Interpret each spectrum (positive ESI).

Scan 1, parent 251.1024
146.0600 [100] [C9H8NO+]
251.1033 [76] [precursor]
233.1287 [22]
88.0398 [20] [C3H6NO2+]
233.0937 [19]
205.0978 [8] [C11H13N2O2+]
138.0550 [7] [C7H8NO2+]
219.0771 [7] [C11H11N2O3+]
234.1117 [6]
191.0827 [6]
233.1543 [5]
219.1106 [5]
159.1169 [5]
215.0822 [5] [C12H11N2O2+]
Interpretation: Tentative composition C12H15N2O4+. The call may need more than this one scan. (p = 0.54). tR 2.1 min.

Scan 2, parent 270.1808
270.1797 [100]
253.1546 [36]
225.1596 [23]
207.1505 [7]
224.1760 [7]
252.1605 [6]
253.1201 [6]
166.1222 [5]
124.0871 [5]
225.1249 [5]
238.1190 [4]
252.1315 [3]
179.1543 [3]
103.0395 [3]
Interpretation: Losses from the precursor: NH3 to 253.1546, CH3NO to 225.1596, CH2O2 to 224.1760. Tentative formulas, best first: C13H24N3O3+ (52% of fragment height). If right, neutral C13H23N3O3, [M+H]+. Under C13H24N3O3+: assigned ions: 253.1546 C13H21N2O3+, 225.1596 C12H21N2O2+, 224.1760 C12H22N3O+, 179.1543 C11H19N2+, 166.1222 C10H16NO+, 124.0871 C6H10N3+, 103.0395 C4H7O3+. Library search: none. tR 2.1 min.

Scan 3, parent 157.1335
157.1335 [100] [precursor]
115.0868 [21] [C5H11N2O+]
125.0235 [5]
97.0652 [4] [C6H9O+]
97.0288 [4]
113.0964 [4] [C7H13O+]
111.0807 [3] [C7H11O+]
139.0753 [3]
125.0598 [3]
93.0704 [2] [C7H9+]
111.0443 [2]
125.1074 [1] [C7H13N2+]
83.0497 [1] [C5H7O+]
86.0969 [1] [C5H12N+]
Interpretation: Tentative composition C8H17N2O+. (p = 0.79). tR 2.3 min.

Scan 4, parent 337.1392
337.1403 [100] [precursor]
319.1284 [28] [C16H19N2O5+]
319.1647 [11]
122.0717 [9] [C8H10O+•]
305.1134 [9] [C15H17N2O5+]
320.1143 [8]
277.1172 [7]
275.1398 [6] [C15H19N2O3+]
83.0497 [6] [C5H7O+]
301.1165 [6]
291.1339 [5] [C15H19N2O4+]
305.1510 [5]
123.0802 [4]
99.0444 [4] [C5H7O2+]
Interpretation: Ion C16H21N2O6+, likely [M+H]+ of C16H20N2O6; structure open. (p = 0.78). tR 2.7 min.

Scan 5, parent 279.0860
279.0874 [100] [precursor]
219.0650 [65] [C12H11O4+]
111.0444 [51] [C6H7O2+]
261.1237 [42]
221.0443 [32] [C11H9O5+]
191.0698 [22] [C11H11O3+]
261.0775 [22]
247.1064 [12]
163.0752 [9] [C10H11O2+]
149.0597 [9] [C9H9O2+]
163.0869 [9]
122.0715 [8]
233.1313 [8]
219.1151 [8]
Interpretation: Ion C14H15O6+, likely [M+H]+ of C14H14O6; structure open. A better scan would help confirm this. (p = 0.88). tR 2.9 min.

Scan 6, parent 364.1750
364.1776 [100] [precursor]
346.1308 [22]
346.1721 [12]
332.1265 [9] [C18H20O6+•]
347.1176 [9]
97.0654 [6] [C6H9O+]
113.0599 [6] [C6H9O2+]
328.1571 [6]
318.1383 [5]
346.2035 [5]
110.0605 [5] [C6H8NO+]
99.0446 [5] [C5H7O2+]
95.0496 [4] [C6H7O+]
318.1733 [4]
Interpretation: Tentative composition C19H26NO6+. (p = 0.59). tR 3.5 min.

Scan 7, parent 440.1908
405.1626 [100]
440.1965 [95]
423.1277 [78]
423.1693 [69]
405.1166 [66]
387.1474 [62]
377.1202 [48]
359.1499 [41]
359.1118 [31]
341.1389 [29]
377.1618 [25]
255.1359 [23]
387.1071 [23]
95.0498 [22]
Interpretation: No confident formula. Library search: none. tR 3.7 min.

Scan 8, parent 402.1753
367.1385 [100] [C18H23O8+]
349.1279 [67] [C18H21O7+]
321.1331 [58] [C17H21O6+]
339.1439 [55] [C17H23O7+]
349.1647 [44]
385.1465 [39]
367.1756 [34]
331.1544 [30]
95.0497 [28] [C6H7O+]
303.1229 [28] [C17H19O5+]
307.1178 [27] [C16H19O6+]
321.1697 [25]
247.1324 [25] [C15H19O3+]
109.0651 [25] [C7H9O+]
Interpretation: Ion C18H28NO9+, likely [M+NH4]+ of C18H24O9; structure open. (p = 0.89). tR 4.5 min.

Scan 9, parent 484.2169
431.1717 [100]
449.1915 [98]
449.1395 [84]
403.1791 [79]
421.1400 [72]
467.1407 [60]
385.1649 [52] [C22H25O6+]
467.2092 [48]
413.1546 [45]
375.1431 [43] [C20H23O7+]
135.0804 [41]
109.0652 [41] [C7H9O+]
123.0804 [38]
403.1361 [37]
Interpretation: Ion C23H34NO10+, likely [M+NH4]+ of C23H30O10; structure open. (p = 0.85). tR 5.2 min.

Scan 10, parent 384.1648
349.1648 [100]
349.1274 [85] [C18H21O7+]
367.1384 [71] [C18H23O8+]
321.1331 [63] [C17H21O6+]
331.1539 [61]
367.1756 [54]
303.1590 [52]
303.1224 [40] [C17H19O5+]
321.1698 [39]
285.1486 [34]
331.1172 [30] [C18H19O6+]
275.1279 [29] [C16H19O4+]
243.1382 [28] [C16H19O2+]
289.1437 [27] [C17H21O4+]
Interpretation: Ion C18H26NO8+, likely [M+NH4]+ of C18H22O8; structure open. (p = 0.94). tR 5.3 min.

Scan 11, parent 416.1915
381.1537 [100] [C19H25O8+]
363.1431 [52] [C19H23O7+]
335.1488 [47] [C18H23O6+]
363.1811 [37]
353.1595 [36] [C18H25O7+]
321.1333 [34] [C17H21O6+]
317.1379 [33] [C18H21O5+]
399.1649 [30] [C19H27O9+]
109.0652 [30] [C7H9O+]
349.1279 [27] [C18H21O7+]
367.1382 [27] [C18H23O8+]
233.1167 [27] [C14H17O3+]
381.1925 [26]
293.1381 [23] [C16H21O5+]
Interpretation: Ion C19H30NO9+, likely [M+NH4]+ of C19H26O9; structure open. (p = 0.88). tR 5.4 min.

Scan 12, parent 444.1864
409.1411 [100]
381.1520 [75]
391.1794 [67]
363.1434 [61] [C19H23O7+]
409.1983 [56]
427.1532 [46]
391.1282 [45]
109.0653 [42] [C7H9O+]
123.0807 [42]
395.1267 [34]
363.1812 [33]
167.0704 [32] [C9H11O3+]
135.0805 [32]
373.1644 [32]
Interpretation: Ion C20H30NO10+, likely [M+NH4]+ of C20H26O10; structure open. A better scan would help confirm this. (p = 0.91). tR 5.6 min.

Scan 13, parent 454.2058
419.1688 [100]
419.2091 [68]
437.1753 [65]
391.1725 [63]
359.1486 [53] [C20H23O6+]
373.1642 [52] [C21H25O6+]
401.2010 [49]
405.1491 [43]
373.2021 [41]
377.1565 [38]
387.1386 [37]
107.0858 [36] [C8H11+]
401.1573 [34]
454.2057 [33] [precursor]
Interpretation: Composition C22H32NO9+; not identified further. (p = 1.00). tR 7.0 min.

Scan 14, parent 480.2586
445.1729 [100]
463.1919 [88]
445.2368 [80]
427.2166 [68]
399.2237 [61]
417.1858 [60]
399.1736 [53]
431.1636 [49]
121.1014 [46]
107.0860 [45] [C8H11+]
119.0857 [44] [C9H11+]
109.0651 [43] [C7H9O+]
137.0961 [42] [C9H13O+]
177.0908 [41] [C11H13O2+]
Interpretation: Ion C25H38NO8+, likely [M+NH4]+ of C25H34O8; structure open. (p = 0.95). tR 7.5 min.

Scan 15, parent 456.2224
421.1830 [100]
407.1695 [96] [C21H27O8+]
361.1641 [82] [C20H25O6+]
389.1551 [62]
123.0807 [52]
301.1427 [51]
393.1919 [51] [C21H29O7+]
135.0804 [48]
379.1759 [47] [C20H27O7+]
403.2182 [46]
119.0854 [44] [C9H11+]
121.1014 [43]
107.0861 [41] [C8H11+]
343.1537 [40] [C20H23O5+]
Interpretation: Composition C22H34NO9+; not identified further. (p = 1.00). tR 7.7 min.

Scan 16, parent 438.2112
403.2122 [100]
403.1734 [90]
421.1808 [88]
389.1552 [75]
375.1780 [68]
385.2028 [64]
343.1535 [64] [C20H23O5+]
357.2061 [50]
343.1913 [48] [C21H27O4+]
361.1641 [48] [C20H25O6+]
357.1692 [48] [C21H25O5+]
371.1450 [44]
421.2263 [41]
315.1593 [40] [C19H23O4+]
Interpretation: Ion C22H32NO8+, likely [M+NH4]+ of C22H28O8; structure open. (p = 0.94). tR 7.8 min.

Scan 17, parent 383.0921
383.0923 [100] [precursor]
341.0454 [27] [C15H15Cl2N2O3+]
155.0814 [25] [C7H11N2O2+]
158.9762 [15] [C7H5Cl2+]
200.9867 [7] [C9H7Cl2O+]
195.1135 [6] [C10H15N2O2+]
87.0445 [6] [C4H7O2+]
176.0386 [5] [C11H9Cl+•]
348.1879 [4]
119.0858 [3] [C9H11+]
172.9916 [2] [C8H7Cl2+]
107.0860 [2] [C8H11+]
135.0806 [2]
366.2016 [2]
Interpretation: Ion C18H21Cl2N2O3+, likely [M+H]+ of C18H20Cl2N2O3; structure open. (p = 0.90). tR 7.9 min.

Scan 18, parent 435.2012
435.1999 [100] [precursor]
107.0859 [38] [C8H11+]
417.1905 [32] [C23H29O7+]
121.1015 [32]
123.0807 [32]
135.0805 [30]
149.0963 [29] [C10H13O+]
109.0652 [28] [C7H9O+]
173.0959 [28]
133.1012 [27]
119.0858 [27] [C9H11+]
95.0860 [26] [C7H11+]
95.0496 [25] [C6H7O+]
109.1014 [25] [C8H13+]
Interpretation: Ion C23H31O8+, likely [M+H]+ of C23H30O8; structure open. (p = 0.71). tR 8.0 min.
Possible structures for C23H30O8 [M+H]+ (probability): Salvinorin B methoxymethyl ether, COCOC1CC(C(=O)OC)C2(C)CCC3C(=O)OC(c4ccoc4)CC3(C)C2C1=O (0.08); COC(=O)C1CC(OC(C)=O)C(=O)C2C1(C)CCC1C(O)OC(c3ccoc3)CC12C (0.03); something else (0.89)

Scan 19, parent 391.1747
391.1726 [100] [precursor]
373.2008 [47]
149.0234 [46] [C8H5O3+]
95.0860 [33] [C7H11+]
313.1430 [28] [C19H21O4+]
313.1796 [27] [C20H25O3+]
107.0858 [26] [C8H11+]
373.1630 [25]
236.1494 [25]
119.0858 [25] [C9H11+]
359.1476 [24]
145.1011 [24]
237.1529 [24]
81.0705 [23] [C6H9+]
Interpretation: Tentative composition C21H27O7+. (p = 0.86). tR 8.1 min.

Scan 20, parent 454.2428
419.2088 [100]
387.1801 [68] [C22H27O6+]
405.1958 [57]
391.2169 [56]
133.1012 [55]
119.0858 [53] [C9H11+]
359.1853 [52] [C21H27O5+]
107.0857 [51] [C8H11+]
121.1010 [51]
95.0859 [47] [C7H11+]
437.2260 [47]
109.0651 [47] [C7H9O+]
341.1750 [46] [C21H25O4+]
135.0805 [43]
Interpretation: Ion C23H36NO8+, likely [M+NH4]+ of C23H32O8; structure open. Likely class: Prenol lipids. (p = 0.95). tR 8.4 min.

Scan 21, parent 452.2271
417.1834 [100]
297.1851 [84] [C20H25O2+]
403.1723 [82]
435.1969 [81]
357.1687 [68]
399.2177 [66]
417.2299 [66]
389.1928 [65]
119.0857 [62] [C9H11+]
175.1117 [59] [C12H15O+]
107.0859 [59] [C8H11+]
145.1013 [56]
385.1611 [55]
357.2062 [54] [C22H29O4+]
Interpretation: Composition C23H34NO8+; not identified further. (p = 1.00). tR 8.4 min.

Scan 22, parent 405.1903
405.1887 [100] [precursor]
387.2186 [27]
119.0857 [26] [C9H11+]
95.0860 [25] [C7H11+]
107.0859 [24] [C8H11+]
121.1013 [23]
135.0805 [22]
133.1011 [22]
373.1600 [21]
145.1013 [21]
123.0806 [21]
387.1714 [20]
299.1647 [20] [C19H23O3+]
93.0704 [20] [C7H9+]
Interpretation: Composition C22H29O7+; not identified further. (p = 0.98). tR 8.7 min.

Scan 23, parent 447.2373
121.1013 [100]
107.0859 [95] [C8H11+]
145.1010 [80]
119.0858 [80] [C9H11+]
109.0650 [79] [C7H9O+]
133.1012 [78]
95.0860 [78] [C7H11+]
93.0704 [76] [C7H9+]
81.0705 [74] [C6H9+]
123.0806 [74]
149.0960 [73] [C10H13O+]
159.1169 [69] [C12H15+]
135.0804 [68]
109.1015 [65] [C8H13+]
Interpretation: Ion C25H35O7+, likely [M+H]+ of C25H34O7; structure open. (p = 0.85). tR 9.5 min.

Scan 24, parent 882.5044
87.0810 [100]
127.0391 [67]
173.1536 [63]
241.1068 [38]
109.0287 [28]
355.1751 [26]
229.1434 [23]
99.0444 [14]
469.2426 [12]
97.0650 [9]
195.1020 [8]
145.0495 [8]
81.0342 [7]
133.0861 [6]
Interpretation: Fragments with one fitting formula: 173.1536 C10H21O2+, 145.0495 C6H9O4+, 127.0391 C6H7O3+, 109.0287 C6H5O2+, 99.0444 C5H7O2+, 97.0650 C6H9O+. No confident formula. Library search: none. tR 10.9 min.

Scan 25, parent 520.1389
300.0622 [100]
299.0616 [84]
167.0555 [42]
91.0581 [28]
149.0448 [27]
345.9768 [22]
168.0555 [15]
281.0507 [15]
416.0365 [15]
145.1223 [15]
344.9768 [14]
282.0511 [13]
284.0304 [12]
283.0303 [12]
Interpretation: Fragments with one fitting formula: 168.0555 C10H6N3+, 149.0448 C5H9O5+, 145.1223 C8H17O2+. No confident formula. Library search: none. tR 11.2 min.

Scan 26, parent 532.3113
145.1223 [100] [C8H17O2+]
159.1379 [69] [C9H19O2+]
201.1121 [57] [C10H17O4+]
315.1800 [48] [C16H27O6+]
215.1275 [39] [C11H19O4+]
301.1641 [31] [C15H25O6+]
87.0810 [24] [C5H11O+]
532.3068 [7] [precursor]
83.0498 [7] [C5H7O+]
95.0861 [5] [C7H11+]
107.0858 [5] [C8H11+]
133.1016 [4]
119.0856 [4] [C9H11+]
415.2313 [4]
Interpretation: Ion C26H46NO10+, likely [M+NH4]+ of C26H42O10; structure open. (p = 0.74). tR 11.2 min.

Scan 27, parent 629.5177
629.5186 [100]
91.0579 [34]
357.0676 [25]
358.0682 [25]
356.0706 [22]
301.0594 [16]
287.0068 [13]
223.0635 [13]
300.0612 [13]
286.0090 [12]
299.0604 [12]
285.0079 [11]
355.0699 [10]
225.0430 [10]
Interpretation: Composition C36H70NO7+; not identified further. The selected precursor is its M+1 isotope peak. tR 12.9 min.

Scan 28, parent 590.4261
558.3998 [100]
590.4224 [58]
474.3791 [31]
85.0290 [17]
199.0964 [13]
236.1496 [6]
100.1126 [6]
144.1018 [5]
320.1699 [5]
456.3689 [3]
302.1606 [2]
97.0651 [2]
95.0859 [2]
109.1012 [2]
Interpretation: Losses from the precursor: CH4O to 558.3998. Tentative formulas, best first: C31H60NO9+ (80% of fragment height). Under C31H60NO9+: assigned ions: 558.3998 C30H56NO8+, 474.3791 C26H52NO6+, 320.1699 C14H26NO7+, 236.1496 C10H22NO5+, 199.0964 C10H15O4+, 85.0290 C4H5O2+. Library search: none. tR 13.0 min.

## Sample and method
Source given for the study: environmental samples
Acquired on: Q Exactive
Study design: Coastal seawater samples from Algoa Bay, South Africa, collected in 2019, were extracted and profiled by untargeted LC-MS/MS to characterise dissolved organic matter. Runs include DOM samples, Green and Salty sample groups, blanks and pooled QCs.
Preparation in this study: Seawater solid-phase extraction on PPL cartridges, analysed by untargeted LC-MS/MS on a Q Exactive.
Material: coastal sea water DOM
Extract: PPL solid-phase extraction
Title: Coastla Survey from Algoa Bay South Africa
